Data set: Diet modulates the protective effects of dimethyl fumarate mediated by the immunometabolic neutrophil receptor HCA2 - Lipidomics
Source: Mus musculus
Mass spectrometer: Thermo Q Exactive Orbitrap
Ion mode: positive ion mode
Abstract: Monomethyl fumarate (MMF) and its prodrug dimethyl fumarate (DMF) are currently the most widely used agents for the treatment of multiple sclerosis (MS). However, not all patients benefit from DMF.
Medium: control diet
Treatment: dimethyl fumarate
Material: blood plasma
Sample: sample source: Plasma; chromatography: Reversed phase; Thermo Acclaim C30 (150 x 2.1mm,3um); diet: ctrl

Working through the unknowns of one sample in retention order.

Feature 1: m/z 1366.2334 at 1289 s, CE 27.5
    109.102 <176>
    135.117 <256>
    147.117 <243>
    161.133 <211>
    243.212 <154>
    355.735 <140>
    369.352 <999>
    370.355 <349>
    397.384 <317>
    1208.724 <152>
Fragments with one fitting formula: 161.133 C12H17+, 135.117 C10H15+, 109.102 C8H13+. No confident formula. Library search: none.

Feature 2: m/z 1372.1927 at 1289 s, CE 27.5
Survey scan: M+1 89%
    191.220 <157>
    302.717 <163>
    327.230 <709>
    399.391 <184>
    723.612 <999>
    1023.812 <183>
Ion formula probably C94H156NaO4+. This ion alone may not settle the call. Much of the strong signal is not assigned to this ion.

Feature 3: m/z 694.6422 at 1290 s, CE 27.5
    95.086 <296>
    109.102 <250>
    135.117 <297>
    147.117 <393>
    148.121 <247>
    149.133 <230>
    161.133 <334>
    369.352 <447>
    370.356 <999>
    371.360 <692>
Ion formula probably C47H82NO2+. The selected precursor is its M+2 isotope peak. Confidence 0.51.

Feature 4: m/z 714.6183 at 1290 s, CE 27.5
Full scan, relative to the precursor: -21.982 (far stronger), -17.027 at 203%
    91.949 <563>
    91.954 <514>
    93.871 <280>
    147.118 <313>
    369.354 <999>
Likely formula C49H76O2 ([M+NH4]+, ion C49H80NO2+). Much of the strong signal is not assigned to this ion.

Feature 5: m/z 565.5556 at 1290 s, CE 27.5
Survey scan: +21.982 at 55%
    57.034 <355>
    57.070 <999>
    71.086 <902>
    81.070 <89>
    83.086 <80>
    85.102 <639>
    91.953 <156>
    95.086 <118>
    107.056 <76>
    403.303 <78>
Formula candidates: C37H73O3+ 0.78. Top candidate: [M+H]+ of C37H72O3. Assuming C37H73O3+: fragments: 95.086 C7H11+, 85.102 C6H13+, 83.086 C6H11+, 81.070 C6H9+, 71.086 C5H11+, 57.070 C4H9+, 57.034 C3H5O+. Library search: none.

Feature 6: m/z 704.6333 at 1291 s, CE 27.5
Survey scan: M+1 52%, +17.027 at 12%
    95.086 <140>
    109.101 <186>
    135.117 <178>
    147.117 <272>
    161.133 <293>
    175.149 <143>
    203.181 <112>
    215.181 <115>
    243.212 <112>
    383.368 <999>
Likely formula C48H78O2 ([M+NH4]+, ion C48H82NO2+). Confidence 0.96.
Annotated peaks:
  m/z 383.368 C28H47+
  m/z 243.212 C18H27+
  m/z 215.181 C16H23+
  m/z 203.181 C15H23+
  m/z 175.149 C13H19+
  m/z 161.133 C12H17+
  m/z 147.117 C11H15+
  m/z 135.117 C10H15+
  m/z 109.101 C8H13+
  m/z 95.086 C7H11+
Chance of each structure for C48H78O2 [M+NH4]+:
  CCCCCC=CCC=CCC=CCCCCCCC(=O)OC1CCC2(C)C(=CCC3C2CCC2(C)C(C(C)C=CC(C)C(C)C)CCC32)C1 (11%)
  CCC=CCC=CCC=CCC=CCCCCCC(=O)OC1CCC2(C)C(=CCC3C2CCC2(C)C(C(C)CCC(CC)C(C)C)CCC32)C1 (4%)
  not listed (85%)

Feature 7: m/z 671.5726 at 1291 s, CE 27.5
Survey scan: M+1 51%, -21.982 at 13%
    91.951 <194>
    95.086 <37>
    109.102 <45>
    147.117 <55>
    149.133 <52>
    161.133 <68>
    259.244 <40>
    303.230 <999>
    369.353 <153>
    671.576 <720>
Tentatively the lipid CE 18:2 (C45H76O2, [M+Na]+). Confidence 0.56.
Annotated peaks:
  m/z 671.576 precursor
  m/z 303.230 C18H32NaO2+
  m/z 259.244 C19H31+
  m/z 161.133 C12H17+
  m/z 149.133 C11H17+
  m/z 147.117 C11H15+
  m/z 109.102 C8H13+

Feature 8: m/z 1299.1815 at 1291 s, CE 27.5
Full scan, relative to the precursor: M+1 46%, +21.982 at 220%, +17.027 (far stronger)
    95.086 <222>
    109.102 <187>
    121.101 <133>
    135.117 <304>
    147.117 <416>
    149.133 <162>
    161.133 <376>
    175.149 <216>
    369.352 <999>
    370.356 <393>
Fragments with one fitting formula: 161.133 C12H17+, 149.133 C11H17+, 147.117 C11H15+, 135.117 C10H15+, 121.101 C9H13+, 109.102 C8H13+, 95.086 C7H11+. No confident formula. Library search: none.

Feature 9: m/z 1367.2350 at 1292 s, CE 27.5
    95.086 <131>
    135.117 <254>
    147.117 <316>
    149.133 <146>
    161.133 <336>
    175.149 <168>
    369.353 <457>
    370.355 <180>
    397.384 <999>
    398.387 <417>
Likely the lipid CE 20:3 (C47H78O2, [2M+NH4]+). This ion alone may not settle the call. Confidence 0.90.
Annotated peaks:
  m/z 397.384 C29H49+
  m/z 369.353 C27H45+
  m/z 175.149 C13H19+
  m/z 161.133 C12H17+
  m/z 149.133 C11H17+
  m/z 147.117 C11H15+
  m/z 135.117 C10H15+
  m/z 95.086 C7H11+

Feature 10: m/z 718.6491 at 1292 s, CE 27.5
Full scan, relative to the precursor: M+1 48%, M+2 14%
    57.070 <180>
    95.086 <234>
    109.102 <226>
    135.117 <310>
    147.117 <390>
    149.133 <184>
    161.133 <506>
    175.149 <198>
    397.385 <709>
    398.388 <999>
Composition C49H84NO2+; not identified further. Confidence 1.00.
Annotated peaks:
  m/z 397.385 C29H49+
  m/z 175.149 C13H19+
  m/z 161.133 C12H17+
  m/z 149.133 C11H17+
  m/z 147.117 C11H15+
  m/z 135.117 C10H15+
  m/z 109.102 C8H13+
  m/z 95.086 C7H11+
  m/z 57.070 C4H9+

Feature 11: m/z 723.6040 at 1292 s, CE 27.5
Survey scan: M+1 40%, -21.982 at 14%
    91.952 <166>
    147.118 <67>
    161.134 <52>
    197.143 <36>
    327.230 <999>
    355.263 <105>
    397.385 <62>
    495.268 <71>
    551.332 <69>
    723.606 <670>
Likely SE 29:1/20:4, CCC=CCC=CCC=CCC=CCCCCCCC(=O)OC1CCC2(C)C(=CCC3C2CCC2(C)C(C(C)CCC(CC)C(C)C)CCC32)C1 or a close isomer (C49H80O2, [M+Na]+). Confidence 0.72.
Annotated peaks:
  m/z 723.606 precursor
  m/z 327.230 C20H32NaO2+
  m/z 161.134 C12H17+
  m/z 147.118 C11H15+
Chance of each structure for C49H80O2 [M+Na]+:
  SE 29:1/20:4, CCC=CCC=CCC=CCC=CCCCCCCC(=O)OC1CCC2(C)C(=CCC3C2CCC2(C)C(C(C)CCC(CC)C(C)C)CCC32)C1 (72%)
  not listed (28%)

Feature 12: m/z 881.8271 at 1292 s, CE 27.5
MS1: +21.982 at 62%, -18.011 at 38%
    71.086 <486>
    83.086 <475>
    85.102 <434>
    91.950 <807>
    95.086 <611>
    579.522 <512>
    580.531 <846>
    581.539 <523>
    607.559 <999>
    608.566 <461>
Fragments with one fitting formula: 95.086 C7H11+, 85.102 C6H13+, 83.086 C6H11+, 71.086 C5H11+. No confident formula. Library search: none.

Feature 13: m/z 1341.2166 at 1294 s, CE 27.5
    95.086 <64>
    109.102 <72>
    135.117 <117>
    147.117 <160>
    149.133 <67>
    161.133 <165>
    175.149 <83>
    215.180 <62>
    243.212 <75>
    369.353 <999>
Fragments with one fitting formula: 161.133 C12H17+, 149.133 C11H17+, 147.117 C11H15+, 135.117 C10H15+, 109.102 C8H13+, 95.086 C7H11+. No confident formula. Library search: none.

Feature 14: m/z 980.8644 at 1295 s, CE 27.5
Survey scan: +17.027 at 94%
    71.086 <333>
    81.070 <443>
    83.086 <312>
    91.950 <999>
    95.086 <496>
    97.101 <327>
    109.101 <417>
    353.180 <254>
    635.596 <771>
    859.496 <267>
Ion formula probably C63H114NO6+. Confidence 0.68.
Annotated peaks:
  m/z 635.596 C41H79O4+
  m/z 109.101 C8H13+
  m/z 97.101 C7H13+
  m/z 95.086 C7H11+
  m/z 83.086 C6H11+
  m/z 81.070 C6H9+
  m/z 71.086 C5H11+

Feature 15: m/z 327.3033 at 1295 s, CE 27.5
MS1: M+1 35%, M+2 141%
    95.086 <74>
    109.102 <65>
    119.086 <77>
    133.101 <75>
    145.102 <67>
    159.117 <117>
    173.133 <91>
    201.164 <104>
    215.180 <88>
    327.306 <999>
Ion formula probably C24H39+. Confidence 0.74.
Annotated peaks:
  m/z 327.306 precursor
  m/z 215.180 C16H23+
  m/z 201.164 C15H21+
  m/z 173.133 C13H17+
  m/z 159.117 C12H15+
  m/z 145.102 C11H13+
  m/z 133.101 C10H13+
  m/z 119.086 C9H11+
  m/z 109.102 C8H13+
  m/z 95.086 C7H11+
